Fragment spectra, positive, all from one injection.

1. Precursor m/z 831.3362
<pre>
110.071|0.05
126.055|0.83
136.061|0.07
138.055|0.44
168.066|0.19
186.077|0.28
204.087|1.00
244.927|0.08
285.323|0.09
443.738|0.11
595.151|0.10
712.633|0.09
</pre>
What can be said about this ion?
Likely formula C32H54N4O21 ([M+H]+, ion C32H55N4O21+). Likely class: Organooxygen compounds. It comes off at 1.1 min.
Chance of each structure for C32H54N4O21 [M+H]+: N,N',N'',N'''-tetraacetylchitotetraose, CC(=O)NC1C(O)OC(CO)C(OC2OC(CO)C(OC3OC(CO)C(OC4OC(CO)C(O)C(O)C4NC(C)=O)C(O)C3NC(C)=O)C(O)C2NC(C)=O)C1O 0.15; beta-GalpNAc-(1->4)-GlcpNAc-(1->3)-GalpNAc-(1->4)-GlcpNAc, CC(=O)NC1C(O)OC(CO)C(OC2OC(CO)C(O)C(OC3OC(CO)C(OC4OC(CO)C(O)C(O)C4NC(C)=O)C(O)C3NC(C)=O)C2NC(C)=O)C1O 0.03; other 0.82
Annotated peaks: 595.151: C23H31O18+; 204.087: C8H14NO5+; 186.077: C8H12NO4+; 168.066: C8H10NO3+; 138.055: C7H8NO2+; 136.061: C4H10NO4+; 126.055: C6H8NO2+; 110.071: C5H8N3+

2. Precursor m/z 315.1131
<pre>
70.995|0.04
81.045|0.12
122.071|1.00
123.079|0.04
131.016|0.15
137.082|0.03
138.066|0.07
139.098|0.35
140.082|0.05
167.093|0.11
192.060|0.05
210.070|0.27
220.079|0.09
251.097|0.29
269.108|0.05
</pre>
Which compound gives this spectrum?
Best ion formula, uncertain: C12H19N4O4S+. It comes off at 1.1 min.
Chance of each structure for C12H18N4O4S [M+H]+: CC(=C(CCO)S(=O)O)N(C=O)Cc1cnc(C)nc1N 0.12; other 0.88
Annotated peaks: 269.108: C11H17N4O2S+ (loss of CH2O2); 251.097: C11H15N4OS+ (loss of CH2O2 + H2O); 210.070: C9H12N3OS+ (loss of C3H7NO3); 192.060: C9H10N3S+ (loss of C3H9NO4); 167.093: C7H11N4O+ (loss of C5H8O3S); 140.082: C6H10N3O+ (loss of C6H9NO3S); 139.098: C6H11N4+ (loss of C6H8O4S); 138.066: C6H8N3O+ (loss of C6H11NO3S); 131.016: C5H7O2S+ (loss of C7H12N4O2); 122.071: C6H8N3+ (loss of C6H11NO4S); 81.045: C4H5N2+

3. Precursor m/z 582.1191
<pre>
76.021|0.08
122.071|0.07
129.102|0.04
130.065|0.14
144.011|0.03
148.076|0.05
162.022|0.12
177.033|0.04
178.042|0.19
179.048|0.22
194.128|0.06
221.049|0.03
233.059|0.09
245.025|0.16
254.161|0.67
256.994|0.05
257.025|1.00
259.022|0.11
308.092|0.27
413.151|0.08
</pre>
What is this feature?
Low-mass fragments fit 130.065 C9H8N+, 122.071 C6H8N3+. It comes off at 1.2 min.

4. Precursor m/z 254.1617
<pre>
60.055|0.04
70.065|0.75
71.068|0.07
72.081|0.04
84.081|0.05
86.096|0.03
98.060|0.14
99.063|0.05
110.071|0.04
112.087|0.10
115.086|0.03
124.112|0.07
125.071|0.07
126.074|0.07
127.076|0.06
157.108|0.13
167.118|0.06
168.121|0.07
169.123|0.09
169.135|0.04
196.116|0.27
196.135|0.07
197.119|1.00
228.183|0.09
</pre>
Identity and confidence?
Ion formula C11H20N5O2+; adduct and structure open. A better scan would help confirm this. Some main peaks are unassigned, so the spectrum may be mixed. It comes off at 1.3 min.

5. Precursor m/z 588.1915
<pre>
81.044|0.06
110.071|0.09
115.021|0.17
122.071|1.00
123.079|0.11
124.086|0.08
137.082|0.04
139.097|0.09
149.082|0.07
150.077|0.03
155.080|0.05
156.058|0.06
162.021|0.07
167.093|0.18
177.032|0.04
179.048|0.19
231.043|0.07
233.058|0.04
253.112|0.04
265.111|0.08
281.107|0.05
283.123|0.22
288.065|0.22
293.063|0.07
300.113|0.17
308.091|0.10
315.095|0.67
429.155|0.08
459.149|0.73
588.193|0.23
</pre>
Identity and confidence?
Likely formula C22H33N7O8S2 ([M+H]+, ion C22H34N7O8S2+). It comes off at 1.3 min.
Chance of each structure for C22H33N7O8S2 [M+H]+: CC(=C(CCO)SSCC(NC(=O)CCC(N)C(=O)O)C(=O)NCC(=O)O)N(C=O)Cc1cnc(C)nc1N (in silico) 0.15; other 0.85
Annotated peaks: 588.193: precursor; 459.149: C17H27N6O5S2+ (loss of C5H7NO3); 253.112: C11H17N4OS+; 167.093: C7H11N4O+; 162.021: C5H8NO3S+; 156.058: C6H10N3S+; 139.097: C6H11N4+; 124.086: C6H10N3+; 123.079: C6H9N3+•; 122.071: C6H8N3+; 115.021: C5H7OS+; 110.071: C5H8N3+; 81.044: C4H5N2+

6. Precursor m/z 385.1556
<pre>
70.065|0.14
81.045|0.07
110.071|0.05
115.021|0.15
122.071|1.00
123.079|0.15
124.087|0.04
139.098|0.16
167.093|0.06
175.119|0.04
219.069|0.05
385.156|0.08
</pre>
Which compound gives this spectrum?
Low-mass fragments fit 167.093 C7H11N4O+, 139.098 C6H11N4+, 122.071 C6H8N3+, 81.045 C4H5N2+, 70.065 C4H8N+. It comes off at 1.3 min.

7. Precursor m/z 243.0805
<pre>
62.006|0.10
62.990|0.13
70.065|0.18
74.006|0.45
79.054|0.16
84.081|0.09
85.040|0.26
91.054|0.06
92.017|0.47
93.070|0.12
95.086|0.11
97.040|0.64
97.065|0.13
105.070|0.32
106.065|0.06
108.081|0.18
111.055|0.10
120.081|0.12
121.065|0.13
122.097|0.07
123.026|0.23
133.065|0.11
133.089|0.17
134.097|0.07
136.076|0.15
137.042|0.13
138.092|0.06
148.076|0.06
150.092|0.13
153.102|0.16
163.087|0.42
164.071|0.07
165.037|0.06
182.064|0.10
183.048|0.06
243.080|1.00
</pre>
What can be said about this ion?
Best ion formula, uncertain: C10H15N2O3S+. It comes off at 1.5 min.
Annotated peaks: 243.080: precursor; 183.048: C9H11O2S+ (loss of CH4N2O); 182.064: C9H12NOS+ (loss of CH3NO2); 165.037: C9H9OS+ (loss of CH6N2O2); 164.071: C9H10NO2+ (loss of CH5NOS); 163.087: C9H11N2O+ (loss of CH4O2S); 153.102: C8H13N2O+ (loss of C2H2O2S); 150.092: C9H12NO+ (loss of CH3NO2S); 148.076: C9H10NO+ (loss of CH5NO2S); 138.092: C8H12NO+ (loss of C2H3NO2S); 137.042: C8H9S+ (loss of C2H6N2O3); 136.076: C8H10NO+ (loss of C2H5NO2S); 134.097: C9H12N+ (loss of CH3NO3S); 133.065: C9H9O+ (loss of CH6N2O2S); 123.026: C7H7S+ (loss of C3H8N2O3); 122.097: C8H12N+ (loss of C2H3NO3S); 121.065: C8H9O+ (loss of C2H6N2O2S); 120.081: C8H10N+ (loss of C2H5NO3S); 111.055: C5H7N2O+ (loss of C5H8O2S); 108.081: C7H10N+ (loss of C3H5NO3S); 106.065: C7H8N+ (loss of C3H7NO3S); 105.070: C8H9+ (loss of C2H6N2O3S); 97.065: C6H9O+ (loss of C4H6N2O2S); 97.040: C4H5N2O+ (loss of C6H10O2S); 95.086: C7H11+ (loss of C3H4N2O3S); 93.070: C7H9+ (loss of C3H6N2O3S); 92.017: C2H6NOS+ (loss of C8H9NO2); 91.054: C7H7+ (loss of C3H8N2O3S); 85.040: C3H5N2O+ (loss of C7H10O2S); 84.081: C5H10N+ (loss of C5H5NO3S); 79.054: C6H7+ (loss of C4H8N2O3S); 74.006: C2H4NS+ (loss of C8H11NO3); 70.065: C4H8N+ (loss of C6H7NO3S); 62.990: CH3OS+ (loss of C9H12N2O2); 62.006: CH4NS+ (loss of C9H11NO3)

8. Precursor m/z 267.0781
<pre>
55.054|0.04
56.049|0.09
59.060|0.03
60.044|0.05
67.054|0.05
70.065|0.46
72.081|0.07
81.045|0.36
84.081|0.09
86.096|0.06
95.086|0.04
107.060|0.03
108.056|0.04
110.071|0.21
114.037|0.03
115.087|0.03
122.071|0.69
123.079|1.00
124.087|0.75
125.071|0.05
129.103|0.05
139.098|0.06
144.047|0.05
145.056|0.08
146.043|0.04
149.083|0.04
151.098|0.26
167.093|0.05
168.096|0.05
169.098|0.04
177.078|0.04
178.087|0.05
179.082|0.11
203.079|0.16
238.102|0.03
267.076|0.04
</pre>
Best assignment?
Best ion formula, uncertain: C15H11N2O3+. May be an in-source fragment. It comes off at 1.5 min.

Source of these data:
Sample origin: Escherichia coli
Acquired on: Orbitrap ID-X
Extract: XAD resin
Method: Orbitrap ID-X LC-MS/MS
Title: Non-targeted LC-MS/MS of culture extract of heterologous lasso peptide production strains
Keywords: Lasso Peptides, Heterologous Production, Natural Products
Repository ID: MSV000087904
